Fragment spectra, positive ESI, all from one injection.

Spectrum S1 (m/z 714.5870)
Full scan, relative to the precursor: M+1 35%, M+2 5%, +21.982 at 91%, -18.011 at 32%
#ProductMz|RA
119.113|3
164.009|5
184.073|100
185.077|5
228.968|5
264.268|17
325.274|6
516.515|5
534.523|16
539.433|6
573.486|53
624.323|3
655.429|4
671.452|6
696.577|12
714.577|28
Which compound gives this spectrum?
Precursor loses H2O to 696.577, C6H12O6 to 534.523. RT = 7.0 min CE 23.

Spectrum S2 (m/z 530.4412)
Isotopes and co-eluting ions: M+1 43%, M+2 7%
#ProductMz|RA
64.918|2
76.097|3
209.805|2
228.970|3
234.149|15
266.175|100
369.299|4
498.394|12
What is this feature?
Ion formula probably C30H60NO6+. (p = 0.73). RT = 7.0 min CE 23.
Peak assignments: m/z 234.149 C14H20NO2+ | m/z 266.175 C15H24NO3+

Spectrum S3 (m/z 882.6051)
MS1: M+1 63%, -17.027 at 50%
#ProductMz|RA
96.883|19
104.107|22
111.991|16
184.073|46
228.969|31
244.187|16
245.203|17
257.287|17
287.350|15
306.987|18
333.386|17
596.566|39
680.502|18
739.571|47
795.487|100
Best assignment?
Ion formula C45H89NO13P+; adduct and structure open. Another ion of the same compound would help confirm this. RT = 7.0 min CE 23.

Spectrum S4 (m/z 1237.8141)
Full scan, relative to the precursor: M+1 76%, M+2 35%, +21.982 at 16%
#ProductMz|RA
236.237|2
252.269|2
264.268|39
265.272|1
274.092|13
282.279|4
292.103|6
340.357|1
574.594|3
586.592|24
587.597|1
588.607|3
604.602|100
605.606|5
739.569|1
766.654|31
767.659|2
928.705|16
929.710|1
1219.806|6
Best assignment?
Ion C63H117N2O21+, likely [M+H]+ of C63H116N2O21; structure open. Some main peaks are unassigned, so the spectrum may be mixed. RT = 7.1 min CE 23.

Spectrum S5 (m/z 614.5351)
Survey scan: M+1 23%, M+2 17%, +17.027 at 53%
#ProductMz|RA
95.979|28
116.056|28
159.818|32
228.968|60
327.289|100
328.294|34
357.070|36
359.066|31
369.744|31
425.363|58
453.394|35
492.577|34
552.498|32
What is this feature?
Ion formula probably C36H72NO6+. RT = 7.1 min CE 23.

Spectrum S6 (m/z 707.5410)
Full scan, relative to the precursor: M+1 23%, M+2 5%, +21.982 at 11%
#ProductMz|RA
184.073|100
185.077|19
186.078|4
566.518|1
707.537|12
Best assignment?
Probably PC 30:0, C38H76NO8P, as [M+H]+. What was isolated is the M+1 isotope of that ion. (p = 0.90). RT = 7.1 min CE 23.

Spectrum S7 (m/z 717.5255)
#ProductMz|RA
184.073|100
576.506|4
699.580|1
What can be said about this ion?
Ion formula C39H75NO8P+; adduct and structure open. Class: Glycerophospholipids. What was isolated is the M+1 isotope of that ion. (p = 0.98) The spectrum may be mixed. RT = 7.1 min CE 23.

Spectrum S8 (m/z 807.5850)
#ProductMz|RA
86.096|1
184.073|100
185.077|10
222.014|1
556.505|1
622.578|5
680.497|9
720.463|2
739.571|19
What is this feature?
Probably PC 34:2;O2, C42H80NO10P, as [M+NH4]+. (p = 0.80) The spectrum may be mixed. RT = 7.1 min CE 23.
Peak assignments: m/z 184.073 C5H15NO4P+ | m/z 622.578 C39H76NO4+

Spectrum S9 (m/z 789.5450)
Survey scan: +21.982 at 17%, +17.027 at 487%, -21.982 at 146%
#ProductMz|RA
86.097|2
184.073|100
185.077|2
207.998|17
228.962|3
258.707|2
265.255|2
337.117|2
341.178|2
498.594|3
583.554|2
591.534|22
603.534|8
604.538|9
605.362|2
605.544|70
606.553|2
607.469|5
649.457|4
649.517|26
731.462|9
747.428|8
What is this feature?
Probably PS 36:2, C42H78NO10P, as [M+H]+. What was isolated is the M+1 isotope of that ion. (p = 0.81). RT = 7.1 min CE 23.

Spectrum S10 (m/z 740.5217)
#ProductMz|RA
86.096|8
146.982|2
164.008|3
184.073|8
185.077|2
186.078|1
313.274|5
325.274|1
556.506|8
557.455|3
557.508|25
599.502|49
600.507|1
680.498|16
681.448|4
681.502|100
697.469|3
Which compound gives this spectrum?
Ion formula probably C41H75NO8P+. This spectrum alone may not be enough to confirm it. The spectrum may be mixed. RT = 7.1 min CE 23.

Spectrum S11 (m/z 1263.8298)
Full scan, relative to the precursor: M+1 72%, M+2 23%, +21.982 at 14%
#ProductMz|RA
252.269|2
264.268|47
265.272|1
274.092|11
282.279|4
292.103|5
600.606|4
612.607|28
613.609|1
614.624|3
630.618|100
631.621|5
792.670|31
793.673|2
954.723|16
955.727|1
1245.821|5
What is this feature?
Ion formula C65H119N2O21+; adduct and structure open. Some main peaks are unassigned, so the spectrum may be mixed. RT = 7.1 min CE 23.

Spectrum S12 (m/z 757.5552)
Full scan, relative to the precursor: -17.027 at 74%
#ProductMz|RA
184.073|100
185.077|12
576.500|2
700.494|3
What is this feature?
Probably PC 34:3, C42H78NO8P, as [M+H]+. What was isolated is the M+1 isotope of that ion. (p = 0.77). RT = 7.1 min CE 23.

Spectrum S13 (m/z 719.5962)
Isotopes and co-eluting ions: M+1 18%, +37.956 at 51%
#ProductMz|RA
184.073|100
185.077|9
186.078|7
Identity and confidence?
[M+H]+ of SM 35:1;O2, C40H81N2O6P. What was isolated is the M+2 isotope of that ion. (p = 0.92). RT = 7.1 min CE 23.

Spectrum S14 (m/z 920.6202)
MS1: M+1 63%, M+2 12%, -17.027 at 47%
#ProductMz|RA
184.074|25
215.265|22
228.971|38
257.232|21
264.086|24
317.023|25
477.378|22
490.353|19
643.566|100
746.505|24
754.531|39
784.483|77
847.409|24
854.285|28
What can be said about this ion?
Ion formula probably C48H91NO13P+. Another ion of the same compound would help confirm this. RT = 7.1 min CE 23.

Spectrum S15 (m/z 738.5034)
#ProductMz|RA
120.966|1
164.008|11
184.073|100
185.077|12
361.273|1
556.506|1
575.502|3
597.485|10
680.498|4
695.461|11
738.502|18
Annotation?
Ion formula probably C39H74NNaO8P+. Class: Glycerophospholipids. (p = 0.78) The spectrum may be mixed. RT = 7.1 min CE 23.
Peak assignments: m/z 164.008 C2H8NNaO4P+ | m/z 597.485 C37H66NaO4+ | m/z 680.498 C37H72NNaO6P+ | m/z 695.461 C37H69NaO8P+ | m/z 738.502 precursor

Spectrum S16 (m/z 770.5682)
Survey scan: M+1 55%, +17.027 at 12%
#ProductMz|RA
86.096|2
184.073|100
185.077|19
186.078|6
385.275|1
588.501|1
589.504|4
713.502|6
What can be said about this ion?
Ion formula probably C43H81NO8P+. (p = 0.83). RT = 7.1 min CE 23.
Peak assignments: m/z 184.073 C5H15NO4P+

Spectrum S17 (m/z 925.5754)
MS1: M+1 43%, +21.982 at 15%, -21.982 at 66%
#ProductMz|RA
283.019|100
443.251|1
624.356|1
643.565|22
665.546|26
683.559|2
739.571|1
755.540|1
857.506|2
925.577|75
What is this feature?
Ion C48H87NaO13P+, likely [M+Na]+ of C48H87O13P; structure open. (p = 0.86). RT = 7.2 min CE 23.
Peak assignments: m/z 283.019 C6H13NaO9P+ | m/z 925.577 precursor

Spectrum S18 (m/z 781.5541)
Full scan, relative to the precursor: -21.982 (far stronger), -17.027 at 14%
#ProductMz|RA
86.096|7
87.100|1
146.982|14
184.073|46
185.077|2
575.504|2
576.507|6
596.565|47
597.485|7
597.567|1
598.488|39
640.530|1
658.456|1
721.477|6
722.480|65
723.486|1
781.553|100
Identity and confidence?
Ion formula probably C44H79NO8P+. What was isolated is the M+1 isotope of that ion. RT = 7.2 min CE 23.

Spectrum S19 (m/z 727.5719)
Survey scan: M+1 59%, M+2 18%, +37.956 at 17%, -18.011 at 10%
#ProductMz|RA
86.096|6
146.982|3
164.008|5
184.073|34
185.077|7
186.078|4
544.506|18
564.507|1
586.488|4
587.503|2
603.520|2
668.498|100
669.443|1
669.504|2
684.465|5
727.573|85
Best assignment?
Probably SM 34:0;O2, C39H81N2O6P, as [M+Na]+. Another ion of the same compound would help confirm this. (p = 0.80). RT = 7.2 min CE 23.
Peak assignments: m/z 86.096 C5H12N+ | m/z 164.008 C2H8NNaO4P+ | m/z 544.506 C34H67NNaO2+ | m/z 668.498 C36H72NNaO6P+ | m/z 727.573 precursor

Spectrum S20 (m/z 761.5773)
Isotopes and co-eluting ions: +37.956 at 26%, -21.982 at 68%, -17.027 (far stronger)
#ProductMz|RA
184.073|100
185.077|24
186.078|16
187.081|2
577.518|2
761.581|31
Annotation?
Ion formula probably C41H82N2O8P+. RT = 7.2 min CE 23.
Peak assignments: m/z 184.073 C5H15NO4P+ | m/z 761.581 precursor

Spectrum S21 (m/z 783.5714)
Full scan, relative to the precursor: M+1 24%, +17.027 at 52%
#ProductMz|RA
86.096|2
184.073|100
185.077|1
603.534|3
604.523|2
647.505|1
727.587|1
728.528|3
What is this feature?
Probably PC 36:4, C44H80NO8P, as [M+H]+. What was isolated is the M+1 isotope of that ion. (p = 0.79). RT = 7.2 min CE 23.

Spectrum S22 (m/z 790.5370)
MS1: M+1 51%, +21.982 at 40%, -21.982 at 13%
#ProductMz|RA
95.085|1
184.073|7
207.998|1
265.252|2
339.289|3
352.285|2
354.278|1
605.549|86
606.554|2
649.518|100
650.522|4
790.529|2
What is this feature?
Ion formula probably C45H77NO8P+. Class: Glycerophospholipids. (p = 0.89). RT = 7.2 min CE 23.
Peak assignments: m/z 184.073 C5H15NO4P+ | m/z 605.549 C39H73O4+ | m/z 649.518 C43H69O4+ | m/z 790.529 precursor

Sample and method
Organism or sample type: Homo sapiens
Acquired on: Thermo Orbitrap Exploris 240
Material: cultured fibroblast cells
Strain: HFF-hTERT fibroblasts
Treatment: mock infection
Time: 48 hours post infection
Sample: infection status: Uninfected
Data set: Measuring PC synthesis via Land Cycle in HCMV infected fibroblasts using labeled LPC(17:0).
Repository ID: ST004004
